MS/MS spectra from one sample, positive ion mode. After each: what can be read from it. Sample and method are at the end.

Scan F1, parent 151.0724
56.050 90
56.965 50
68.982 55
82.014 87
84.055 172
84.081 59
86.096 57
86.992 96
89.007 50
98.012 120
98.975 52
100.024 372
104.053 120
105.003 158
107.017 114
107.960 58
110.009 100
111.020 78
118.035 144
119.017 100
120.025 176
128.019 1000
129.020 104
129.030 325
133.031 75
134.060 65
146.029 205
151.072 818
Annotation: Low-mass fragments fit 84.081 C5H10N+, 84.055 C3H6N3+. Eluted at 0.3 min.

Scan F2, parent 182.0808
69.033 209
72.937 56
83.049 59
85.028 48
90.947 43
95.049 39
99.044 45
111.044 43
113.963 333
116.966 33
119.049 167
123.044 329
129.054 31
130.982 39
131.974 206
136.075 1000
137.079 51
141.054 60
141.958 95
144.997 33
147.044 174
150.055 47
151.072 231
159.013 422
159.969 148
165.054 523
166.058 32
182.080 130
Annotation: [M+H]+ of C9H11NO3, probably Tyrosine, NC(Cc1ccc(O)cc1)C(=O)O. Eluted at 0.3 min.
Ranked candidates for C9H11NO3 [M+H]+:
- Tyrosine, NC(Cc1ccc(O)cc1)C(=O)O (0.82)
- none of these (0.18)
Peaks:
- m/z 69.033 C4H5O+
- m/z 83.049 C5H7O+
- m/z 85.028 C4H5O2+
- m/z 99.044 C5H7O2+
- m/z 111.044 C6H7O2+
- m/z 119.049 C8H7O+
- m/z 123.044 C7H7O2+
- m/z 136.075 C8H10NO+ tyrosine immonium
- m/z 141.054 C7H9O3+
- m/z 147.044 C9H7O2+
- m/z 150.055 C8H8NO2+
- m/z 165.054 C9H9O3+
- m/z 182.080 C9H12NO3+ precursor

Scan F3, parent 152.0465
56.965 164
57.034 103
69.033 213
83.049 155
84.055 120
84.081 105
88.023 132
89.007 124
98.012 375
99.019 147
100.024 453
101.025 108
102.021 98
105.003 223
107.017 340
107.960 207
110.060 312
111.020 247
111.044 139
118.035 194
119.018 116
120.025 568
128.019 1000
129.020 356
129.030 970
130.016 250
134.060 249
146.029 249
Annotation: Low-mass fragments fit 111.044 C6H7O2+, 99.019 C3H3N2O2+, 84.081 C5H10N+, 83.049 C5H7O+, 69.033 C4H5O+, 57.034 C3H5O+. Eluted at 0.3 min.

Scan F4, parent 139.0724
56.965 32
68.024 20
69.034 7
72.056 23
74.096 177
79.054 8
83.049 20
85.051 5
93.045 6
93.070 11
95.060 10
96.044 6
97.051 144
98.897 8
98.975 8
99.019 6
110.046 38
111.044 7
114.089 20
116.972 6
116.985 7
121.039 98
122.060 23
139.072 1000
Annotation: Best ion formula, uncertain: C4H7N6+. Eluted at 0.3 min.

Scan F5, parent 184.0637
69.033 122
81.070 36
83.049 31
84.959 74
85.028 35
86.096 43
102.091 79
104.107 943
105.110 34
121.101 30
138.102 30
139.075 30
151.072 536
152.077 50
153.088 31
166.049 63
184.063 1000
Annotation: Tentatively choline sulfate, C[N+](C)(C)CCOS(=O)(=O)[O-] (C5H13NO4S, [M+H]+). Likely class: Organic sulfuric acids and derivatives. This scan alone may not settle the call. Eluted at 0.3 min.
Ranked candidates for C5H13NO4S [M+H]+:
- choline sulfate, C[N+](C)(C)CCOS(=O)(=O)[O-] (0.66)
- none of these (0.34)
Peaks:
- m/z 69.033 C4H5O+
- m/z 86.096 C5H12N+
- m/z 102.091 C5H12NO+
- m/z 104.107 C5H14NO+
- m/z 184.063 C5H14NO4S+ precursor

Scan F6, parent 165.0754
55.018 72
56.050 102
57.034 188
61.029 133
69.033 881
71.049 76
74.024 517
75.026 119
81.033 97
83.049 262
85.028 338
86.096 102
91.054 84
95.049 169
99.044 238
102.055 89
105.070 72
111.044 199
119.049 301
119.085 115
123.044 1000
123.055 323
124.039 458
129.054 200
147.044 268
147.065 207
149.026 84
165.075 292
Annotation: Precursor loses H2O to 147.065, 2 H2O to 129.054, 3 H2O to 111.044. Low-mass fragments fit 123.055 C6H7N2O+, 102.055 C4H8NO2+, 99.044 C5H7O2+, 86.096 C5H12N+, 71.049 C4H7O+, 61.029 C2H5O2+, 57.034 C3H5O+, 56.050 C3H6N+. Eluted at 0.3 min.

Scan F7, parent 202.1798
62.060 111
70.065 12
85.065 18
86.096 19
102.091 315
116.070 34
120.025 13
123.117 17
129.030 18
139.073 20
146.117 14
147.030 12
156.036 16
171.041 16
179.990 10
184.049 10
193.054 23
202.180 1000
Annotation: [M+H]+ of C11H23NO2, probably 4-Hydroxy-1-(2-hydroxyethyl)-2,2,6,6-tetramethylpiperidine, CC1(C)CC(O)CC(C)(C)N1CCO. Likely class: Piperidines. Eluted at 0.3 min.
Ranked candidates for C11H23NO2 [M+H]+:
- 4-Hydroxy-1-(2-hydroxyethyl)-2,2,6,6-tetramethylpiperidine, CC1(C)CC(O)CC(C)(C)N1CCO (0.75)
- 1-(2-hydroxyethyl)-2,2,5,6-tetramethylpiperidin-4-ol, CC1C(O)CC(C)(C)N(CCO)C1C (0.04)
- 1-(2-hydroxyethyl)-2,2,5,5-tetramethylpiperidin-4-ol, CC1(C)CN(CCO)C(C)(C)CC1O (0.04)
- none of these (0.17)
Peaks:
- m/z 62.060 C2H8NO+
- m/z 85.065 C5H9O+
- m/z 86.096 C5H12N+
- m/z 102.091 C5H12NO+
- m/z 116.070 C5H10NO2+
- m/z 123.117 C9H15+
- m/z 146.117 C7H16NO2+
- m/z 202.180 C11H24NO2+ precursor

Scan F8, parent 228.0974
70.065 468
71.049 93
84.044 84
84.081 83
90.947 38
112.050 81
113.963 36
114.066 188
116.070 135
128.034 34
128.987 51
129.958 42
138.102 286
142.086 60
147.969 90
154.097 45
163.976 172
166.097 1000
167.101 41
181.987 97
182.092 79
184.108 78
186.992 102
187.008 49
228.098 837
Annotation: Ion C9H14N3O4+, likely [M+H]+ of C9H13N3O4; structure open. Eluted at 0.4 min.
Peaks:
- m/z 70.065 C4H8N+
- m/z 71.049 C4H7O+
- m/z 84.044 C4H6NO+
- m/z 84.081 C5H10N+
- m/z 112.050 C4H6N3O+
- m/z 114.066 C4H8N3O+
- m/z 116.070 C5H10NO2+
- m/z 138.102 C7H12N3+
- m/z 142.086 C7H12NO2+
- m/z 154.097 C7H12N3O+
- m/z 166.097 C8H12N3O+
- m/z 182.092 C8H12N3O2+
- m/z 184.108 C8H14N3O2+
- m/z 228.098 C9H14N3O4+ precursor

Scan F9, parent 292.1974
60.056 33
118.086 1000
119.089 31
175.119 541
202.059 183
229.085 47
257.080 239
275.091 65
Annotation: Low-mass fragments fit 118.086 C5H12NO2+. Eluted at 0.3 min.

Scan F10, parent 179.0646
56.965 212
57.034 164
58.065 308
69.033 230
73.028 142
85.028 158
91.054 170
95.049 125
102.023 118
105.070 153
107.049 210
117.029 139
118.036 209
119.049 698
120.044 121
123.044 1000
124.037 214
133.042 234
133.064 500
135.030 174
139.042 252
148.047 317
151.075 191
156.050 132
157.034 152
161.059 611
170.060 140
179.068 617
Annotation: Ion formula C4H8N6NaO+; adduct and structure open. Another ion of the same compound would help confirm this. Eluted at 0.3 min.

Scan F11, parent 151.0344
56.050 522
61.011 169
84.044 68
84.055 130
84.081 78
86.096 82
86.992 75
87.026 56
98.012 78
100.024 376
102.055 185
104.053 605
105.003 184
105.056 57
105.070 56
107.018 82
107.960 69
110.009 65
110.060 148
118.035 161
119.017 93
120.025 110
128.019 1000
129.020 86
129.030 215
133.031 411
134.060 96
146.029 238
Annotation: Likely magnesium adduct ion: MgC5H7N2O2+. This scan alone may not settle the call. Eluted at 0.3 min.

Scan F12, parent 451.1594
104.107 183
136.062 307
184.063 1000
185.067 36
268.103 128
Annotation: Low-mass fragments fit 136.062 C5H6N5+, 104.107 C5H14NO+. Commonly read as 136.062 (protonated adenine), 104.107 (choline), though other structures fit. Eluted at 0.3 min.

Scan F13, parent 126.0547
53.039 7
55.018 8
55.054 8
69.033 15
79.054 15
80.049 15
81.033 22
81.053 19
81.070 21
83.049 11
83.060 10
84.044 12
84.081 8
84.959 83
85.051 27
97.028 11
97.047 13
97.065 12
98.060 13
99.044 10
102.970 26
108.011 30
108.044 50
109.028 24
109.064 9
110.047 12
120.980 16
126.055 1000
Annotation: Ion formula C6H8NO2+; adduct and structure open. May be an in-source fragment. Eluted at 0.3 min.

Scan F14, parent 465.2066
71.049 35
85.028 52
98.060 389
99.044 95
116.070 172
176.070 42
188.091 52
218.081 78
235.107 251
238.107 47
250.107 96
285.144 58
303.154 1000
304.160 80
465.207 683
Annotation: Tentatively COC1=C(NC(CCC(N)=O)COC2OC(CO)C(O)C(O)C2O)CC(O)(CO)CC1=O or a related isomer (C19H32N2O11, [M+H]+). Eluted at 0.3 min.
Ranked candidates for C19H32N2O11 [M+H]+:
- COC1=C(NC(CCC(N)=O)COC2OC(CO)C(O)C(O)C2O)CC(O)(CO)CC1=O (0.26)
- COC1=C(NC(CCC(N)=O)COC2C(CO)OC(O)C(O)C2O)CC(O)(CO)CC1=O (0.13)
- none of these (0.61)
Peaks:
- m/z 85.028 C4H5O2+
- m/z 98.060 C5H8NO+
- m/z 99.044 C5H7O2+
- m/z 116.070 C5H10NO2+
- m/z 176.070 C10H10NO2+
- m/z 188.091 C8H14NO4+
- m/z 218.081 C12H12NO3+
- m/z 235.107 C12H15N2O3+
- m/z 238.107 C12H16NO4+
- m/z 250.107 C13H16NO4+
- m/z 285.144 C13H21N2O5+
- m/z 303.154 C13H23N2O6+
- m/z 465.207 C19H33N2O11+ precursor

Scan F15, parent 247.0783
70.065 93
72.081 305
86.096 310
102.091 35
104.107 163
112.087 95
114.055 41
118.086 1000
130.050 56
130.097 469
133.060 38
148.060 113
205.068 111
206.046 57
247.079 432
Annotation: Precursor loses C2H2O to 205.068. Low-mass fragments fit 130.050 C5H8NO3+, 112.087 C5H10N3+, 72.081 C4H10N+, 70.065 C4H8N+. Eluted at 0.3 min.

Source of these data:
Acquired on: Q Exactive
Method: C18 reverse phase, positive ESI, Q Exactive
Run type: pooled QC
Dataset: Chemical and Genetic Fungal Diversity
